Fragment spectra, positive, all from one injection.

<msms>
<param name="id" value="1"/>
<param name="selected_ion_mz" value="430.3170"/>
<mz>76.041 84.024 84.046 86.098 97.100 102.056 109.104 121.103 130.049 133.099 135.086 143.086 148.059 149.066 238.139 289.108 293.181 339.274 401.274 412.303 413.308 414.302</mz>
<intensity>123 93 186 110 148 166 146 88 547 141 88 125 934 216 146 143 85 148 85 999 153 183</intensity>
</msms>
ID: Best ion formula, uncertain: C23H44NO6+. It comes off at 5.7 min.

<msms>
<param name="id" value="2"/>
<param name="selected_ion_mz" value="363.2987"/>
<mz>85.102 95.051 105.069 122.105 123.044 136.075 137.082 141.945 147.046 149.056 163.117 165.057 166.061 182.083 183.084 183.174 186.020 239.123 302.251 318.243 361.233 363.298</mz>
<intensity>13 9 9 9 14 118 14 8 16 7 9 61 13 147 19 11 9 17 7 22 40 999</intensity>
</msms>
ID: Ion formula C20H40N2NaO2+; adduct and structure open. Another ion of the same compound would help confirm this. It comes off at 5.7 min.

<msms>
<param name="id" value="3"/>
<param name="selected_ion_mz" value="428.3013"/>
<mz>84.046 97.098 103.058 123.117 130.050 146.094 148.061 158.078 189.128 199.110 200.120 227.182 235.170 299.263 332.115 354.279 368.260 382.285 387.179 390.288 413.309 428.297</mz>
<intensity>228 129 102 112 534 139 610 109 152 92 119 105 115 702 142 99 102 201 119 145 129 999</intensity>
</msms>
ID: Low-mass fragments fit 148.061 C5H10NO4+, 130.050 C5H8NO3+, 123.117 C9H15+. It comes off at 5.9 min.

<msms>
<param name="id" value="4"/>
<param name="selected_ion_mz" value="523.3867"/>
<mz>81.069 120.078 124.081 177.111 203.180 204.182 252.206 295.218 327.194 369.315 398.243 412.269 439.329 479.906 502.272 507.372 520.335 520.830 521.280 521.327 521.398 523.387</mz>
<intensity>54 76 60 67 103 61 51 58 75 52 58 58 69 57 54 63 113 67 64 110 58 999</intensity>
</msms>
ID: Best ion formula, uncertain: C31H52N2NaO3+. Another ion of the same compound would help confirm this. It comes off at 5.9 min.

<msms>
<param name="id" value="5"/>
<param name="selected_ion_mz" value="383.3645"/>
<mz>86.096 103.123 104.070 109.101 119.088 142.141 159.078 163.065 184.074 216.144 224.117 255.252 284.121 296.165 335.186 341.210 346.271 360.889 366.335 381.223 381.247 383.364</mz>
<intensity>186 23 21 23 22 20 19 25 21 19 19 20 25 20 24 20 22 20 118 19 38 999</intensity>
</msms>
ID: Best ion formula, uncertain: C23H47N2O2+. It comes off at 5.9 min.
Annotated peaks: 86.096 = C5H12N+; 103.123 = C5H15N2+; 104.070 = C4H10NO2+; 109.101 = C8H13+; 366.335 = C23H44NO2+ loss of NH3; 383.364 = C23H47N2O2+ (precursor)

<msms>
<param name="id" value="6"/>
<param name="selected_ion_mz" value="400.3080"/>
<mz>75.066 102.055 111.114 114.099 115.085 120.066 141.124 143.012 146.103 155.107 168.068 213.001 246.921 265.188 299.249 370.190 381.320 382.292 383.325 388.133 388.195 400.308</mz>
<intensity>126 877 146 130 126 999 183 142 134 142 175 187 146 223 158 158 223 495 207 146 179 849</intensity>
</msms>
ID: Low-mass fragments fit 120.066 C4H10NO3+, 102.055 C4H8NO2+. It comes off at 5.9 min.

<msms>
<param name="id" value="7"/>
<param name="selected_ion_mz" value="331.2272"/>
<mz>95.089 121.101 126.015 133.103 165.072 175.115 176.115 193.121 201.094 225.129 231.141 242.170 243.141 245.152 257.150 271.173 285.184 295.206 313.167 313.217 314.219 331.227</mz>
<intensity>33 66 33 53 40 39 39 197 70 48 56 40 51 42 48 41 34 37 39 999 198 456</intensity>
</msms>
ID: Ion formula C21H31O3+; adduct and structure open. This scan alone may not settle the call. It comes off at 6.0 min.
Annotated peaks: 121.101 = C9H13+; 313.217 = C21H29O2+ loss of H2O; 331.227 = C21H31O3+ (precursor)

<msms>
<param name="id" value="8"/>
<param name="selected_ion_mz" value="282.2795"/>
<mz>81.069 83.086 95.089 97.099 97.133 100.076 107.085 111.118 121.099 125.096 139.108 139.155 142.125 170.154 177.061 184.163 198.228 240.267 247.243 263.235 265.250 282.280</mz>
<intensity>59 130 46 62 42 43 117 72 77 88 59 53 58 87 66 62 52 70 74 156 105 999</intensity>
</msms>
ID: Ion formula C18H36NO+; adduct and structure open. It comes off at 6.0 min.

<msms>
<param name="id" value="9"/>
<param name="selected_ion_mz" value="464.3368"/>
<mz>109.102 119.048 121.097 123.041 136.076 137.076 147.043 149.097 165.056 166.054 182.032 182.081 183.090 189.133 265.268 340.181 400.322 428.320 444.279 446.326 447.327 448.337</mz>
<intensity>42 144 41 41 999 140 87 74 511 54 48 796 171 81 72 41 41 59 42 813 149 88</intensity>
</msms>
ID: Ion formula C27H46NO5+; adduct and structure open. This scan alone may not settle the call. It comes off at 6.0 min.
Annotated peaks: 109.102 = C8H13+; 136.076 = C8H10NO+; 147.043 = C9H7O2+; 182.081 = C9H12NO3+; 183.090 = C9H13NO3+•; 400.322 = C26H42NO2+ loss of CH2O2 + H2O; 446.326 = C27H44NO4+ loss of H2O
Candidates for C27H45NO5 [M+H]+, with the chance of each: 0.10 CCCCCCCCCCCCCCCC(O)CC(=O)NC(Cc1ccc(O)cc1)C(=O)O (in silico); 0.04 CCCCCCCC(O)CCCCCCCCCC(=O)NC(Cc1ccc(O)cc1)C(=O)O (in silico); 0.86 none of these

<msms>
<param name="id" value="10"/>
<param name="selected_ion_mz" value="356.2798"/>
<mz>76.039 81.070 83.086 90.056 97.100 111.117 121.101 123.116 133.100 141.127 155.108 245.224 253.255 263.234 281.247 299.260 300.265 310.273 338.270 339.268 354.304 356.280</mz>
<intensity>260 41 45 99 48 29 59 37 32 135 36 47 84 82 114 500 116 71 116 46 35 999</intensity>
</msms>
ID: Precursor loses CH2O2 to 310.273, C2H5NO2 to 281.247. Low-mass fragments fit 121.101 C9H13+, 111.117 C8H15+, 83.086 C6H11+, 81.070 C6H9+. It comes off at 6.1 min.

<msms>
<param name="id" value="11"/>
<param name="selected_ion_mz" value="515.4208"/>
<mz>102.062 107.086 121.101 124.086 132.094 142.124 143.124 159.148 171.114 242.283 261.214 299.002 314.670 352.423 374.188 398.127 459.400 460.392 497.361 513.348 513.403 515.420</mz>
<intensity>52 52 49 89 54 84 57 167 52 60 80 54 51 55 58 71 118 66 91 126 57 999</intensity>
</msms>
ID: Low-mass fragments fit 121.101 C9H13+, 107.086 C8H11+. It comes off at 6.1 min.

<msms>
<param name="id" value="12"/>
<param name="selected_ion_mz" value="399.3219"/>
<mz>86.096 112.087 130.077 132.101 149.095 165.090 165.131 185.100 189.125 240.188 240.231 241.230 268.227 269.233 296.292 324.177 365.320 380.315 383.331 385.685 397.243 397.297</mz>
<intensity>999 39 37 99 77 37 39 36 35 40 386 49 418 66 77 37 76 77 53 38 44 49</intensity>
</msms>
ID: C22H43N2O4+; most likely C22H42N2O4 as [M+H]+. No structure assigned. Likely class: Carboxylic acids and derivatives. It comes off at 6.1 min.
Annotated peaks: 86.096 = C5H12N+; 132.101 = C6H14NO2+; 149.095 = C10H13O+; 268.227 = C16H30NO2+
Candidates for C22H42N2O4 [M+H]+, with the chance of each: 0.06 CCCCCCCCCC(=O)NC(CC(C)C)C(=O)NC(CC(C)C)C(=O)O (in silico); 0.04 CCCCCCCCCC(=O)NC(C(=O)NC(CC(C)C)C(=O)O)C(C)CC (in silico); 0.90 none of these

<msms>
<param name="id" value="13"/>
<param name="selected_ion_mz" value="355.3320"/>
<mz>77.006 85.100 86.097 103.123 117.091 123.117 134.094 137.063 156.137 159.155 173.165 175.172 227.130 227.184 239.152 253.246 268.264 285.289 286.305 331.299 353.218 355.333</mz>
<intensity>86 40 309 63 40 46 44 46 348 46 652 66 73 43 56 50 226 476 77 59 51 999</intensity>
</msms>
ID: Low-mass fragments fit 173.165 C9H21N2O+, 123.117 C9H15+, 117.091 C6H13O2+, 103.123 C5H15N2+, 86.097 C5H12N+. Often a marker: 86.097 (leucine or isoleucine immonium); isomers are possible. It comes off at 6.1 min.

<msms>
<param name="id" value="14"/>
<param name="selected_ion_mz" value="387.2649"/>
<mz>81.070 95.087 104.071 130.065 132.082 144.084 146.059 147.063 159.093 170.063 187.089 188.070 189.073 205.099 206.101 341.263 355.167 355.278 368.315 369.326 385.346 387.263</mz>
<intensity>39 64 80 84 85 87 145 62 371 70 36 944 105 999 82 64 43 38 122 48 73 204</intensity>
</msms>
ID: Low-mass fragments fit 130.065 C9H8N+, 104.071 C4H10NO2+. It comes off at 6.2 min.

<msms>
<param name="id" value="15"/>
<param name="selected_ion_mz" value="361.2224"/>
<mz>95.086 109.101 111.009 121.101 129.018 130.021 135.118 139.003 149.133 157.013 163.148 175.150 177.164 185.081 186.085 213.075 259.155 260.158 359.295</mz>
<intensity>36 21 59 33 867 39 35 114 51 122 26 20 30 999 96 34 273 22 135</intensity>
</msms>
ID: [M+H]+ of C18H32O7; best candidate, uncertain: Tributyl citrate, CCCCOC(=O)CC(O)(CC(=O)OCCCC)C(=O)OCCCC. Likely class: Carboxylic acids and derivatives. It comes off at 6.3 min.
Annotated peaks: 111.009 = C5H3O3+; 129.018 = C5H5O4+; 149.133 = C11H17+; 157.013 = C6H5O5+; 185.081 = C9H13O4+; 259.155 = C13H23O5+
Candidates for C18H32O7 [M+H]+, with the chance of each: 0.68 Tributyl citrate, CCCCOC(=O)CC(O)(CC(=O)OCCCC)C(=O)OCCCC; 0.32 none of these

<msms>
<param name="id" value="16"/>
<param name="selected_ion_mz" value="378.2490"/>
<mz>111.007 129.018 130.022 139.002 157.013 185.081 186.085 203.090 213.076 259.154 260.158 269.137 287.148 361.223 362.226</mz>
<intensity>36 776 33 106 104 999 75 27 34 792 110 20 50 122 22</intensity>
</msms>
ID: [M+NH4]+ of C18H32O7, probably Tributyl citrate, CCCCOC(=O)CC(O)(CC(=O)OCCCC)C(=O)OCCCC. It comes off at 6.3 min.
Annotated peaks: 129.018 = C5H5O4+; 157.013 = C6H5O5+; 185.081 = C9H13O4+; 259.154 = C13H23O5+; 361.223 = C18H33O7+ loss of NH3
Candidates for C18H32O7 [M+NH4]+, with the chance of each: 0.72 Tributyl citrate, CCCCOC(=O)CC(O)(CC(=O)OCCCC)C(=O)OCCCC; 0.08 dibutyl 2-(1-butylperoxyethenyl)-2-hydroxybutanedioate, C=C(OOCCCC)C(O)(CC(=O)OCCCC)C(=O)OCCCC; 0.07 tris(2-methylpropyl) 2-hydroxypropane-1,2,3-tricarboxylate, CC(C)COC(=O)CC(O)(CC(=O)OCC(C)C)C(=O)OCC(C)C; 0.04 CCCCOC(=O)CC(O)(CC(=O)OCC(C)C)C(=O)OCCCC; 0.03 tributyl 1-hydroxypropane-1,2,3-tricarboxylate, CCCCOC(=O)CC(C(=O)OCCCC)C(O)C(=O)OCCCC; 0.06 none of these

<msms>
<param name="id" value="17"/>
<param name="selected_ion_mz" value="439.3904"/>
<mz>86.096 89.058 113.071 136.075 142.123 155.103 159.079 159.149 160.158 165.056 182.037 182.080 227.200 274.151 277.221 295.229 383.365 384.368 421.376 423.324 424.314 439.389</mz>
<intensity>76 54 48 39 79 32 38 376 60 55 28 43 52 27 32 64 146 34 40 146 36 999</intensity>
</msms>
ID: Low-mass fragments fit 159.149 C8H19N2O+, 142.123 C8H16NO+, 113.071 C5H9N2O+. It comes off at 6.4 min.

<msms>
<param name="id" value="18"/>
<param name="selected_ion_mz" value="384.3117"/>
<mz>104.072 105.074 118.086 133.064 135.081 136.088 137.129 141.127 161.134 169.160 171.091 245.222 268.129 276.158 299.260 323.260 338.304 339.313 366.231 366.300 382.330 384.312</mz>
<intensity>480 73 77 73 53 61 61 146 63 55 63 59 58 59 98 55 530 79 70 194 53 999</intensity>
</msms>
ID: Ion formula C22H42NO4+; adduct and structure open. It comes off at 6.4 min.
Annotated peaks: 104.072 = C4H10NO2+; 118.086 = C5H12NO2+; 133.064 = C9H9O+; 135.081 = C9H11O+; 136.088 = C9H12O+•; 141.127 = C9H17O+; 299.260 = C21H33N+•; 366.300 = C22H40NO3+ loss of H2O; 384.312 = C22H42NO4+ (precursor)

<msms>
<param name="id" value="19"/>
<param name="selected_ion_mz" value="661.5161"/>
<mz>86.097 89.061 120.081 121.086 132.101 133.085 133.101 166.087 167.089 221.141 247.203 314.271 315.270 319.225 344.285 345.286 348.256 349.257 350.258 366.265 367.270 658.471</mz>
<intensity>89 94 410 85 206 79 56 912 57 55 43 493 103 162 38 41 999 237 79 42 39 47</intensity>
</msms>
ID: Low-mass fragments fit 166.087 C9H12NO2+, 133.101 C10H13+, 120.081 C8H10N+. Often a marker: 120.081 (phenylalanine immonium); isomers are possible. It comes off at 6.4 min.

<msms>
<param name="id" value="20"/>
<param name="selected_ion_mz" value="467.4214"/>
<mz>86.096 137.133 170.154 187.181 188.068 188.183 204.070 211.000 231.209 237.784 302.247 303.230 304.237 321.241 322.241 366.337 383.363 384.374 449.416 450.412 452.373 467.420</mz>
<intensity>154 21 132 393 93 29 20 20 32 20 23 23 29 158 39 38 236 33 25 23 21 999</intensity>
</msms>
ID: Best ion formula, uncertain: C28H55N2O3+. It comes off at 6.7 min.
Annotated peaks: 86.096 = C5H12N+; 137.133 = C10H17+; 170.154 = C10H20NO+; 187.181 = C10H23N2O+; 366.337 = C23H44NO2+; 383.363 = C23H47N2O2+ loss of C5H8O; 467.420 = C28H55N2O3+ (precursor)

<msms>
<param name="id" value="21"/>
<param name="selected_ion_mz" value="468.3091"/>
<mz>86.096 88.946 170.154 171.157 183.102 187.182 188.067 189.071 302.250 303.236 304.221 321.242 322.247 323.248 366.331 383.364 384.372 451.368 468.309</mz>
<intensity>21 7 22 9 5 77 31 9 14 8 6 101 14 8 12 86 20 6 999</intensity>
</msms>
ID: Best ion formula, uncertain: C27H43NNaO4+. Another ion of the same compound would help confirm this. It comes off at 6.8 min.

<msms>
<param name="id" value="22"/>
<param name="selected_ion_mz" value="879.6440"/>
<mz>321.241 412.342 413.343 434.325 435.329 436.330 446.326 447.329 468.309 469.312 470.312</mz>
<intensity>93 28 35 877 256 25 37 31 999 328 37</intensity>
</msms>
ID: Best ion formula, uncertain: C43H92NO16+. The selected precursor is its M+1 isotope peak. It comes off at 6.8 min.

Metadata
Species: Homo sapiens
Acquired on: maXis impact HD
Sample: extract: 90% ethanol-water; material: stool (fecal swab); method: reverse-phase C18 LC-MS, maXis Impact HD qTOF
Data set: American Gut Phase 1 - Metabolomics
